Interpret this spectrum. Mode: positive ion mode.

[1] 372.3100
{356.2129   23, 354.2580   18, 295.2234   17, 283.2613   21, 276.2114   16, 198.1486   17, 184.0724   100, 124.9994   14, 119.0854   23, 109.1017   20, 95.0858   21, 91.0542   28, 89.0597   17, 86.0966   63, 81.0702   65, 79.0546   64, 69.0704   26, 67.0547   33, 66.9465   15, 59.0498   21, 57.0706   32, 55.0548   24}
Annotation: Low-mass fragments fit 109.1017 C8H13+, 95.0858 C7H11+, 89.0597 C4H9O2+, 86.0966 C5H12N+, 81.0702 C6H9+, 79.0546 C6H7+, 69.0704 C5H9+, 67.0547 C5H7+, 59.0498 C3H7O+, 57.0706 C4H9+, 55.0548 C4H7+. Possible markers: 89.0597 (polyethylene glycol unit). Formula: undetermined. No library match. Observed at 393 s.

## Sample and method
Organism: Papio
Acquired on: Q Exactive
Preparation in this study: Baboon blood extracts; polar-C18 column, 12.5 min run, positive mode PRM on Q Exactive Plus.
Run details: material: blood; method: polar-C18, positive PRM, Q Exactive Plus
Study: Massive UTEP BB Pos PRM 04192019
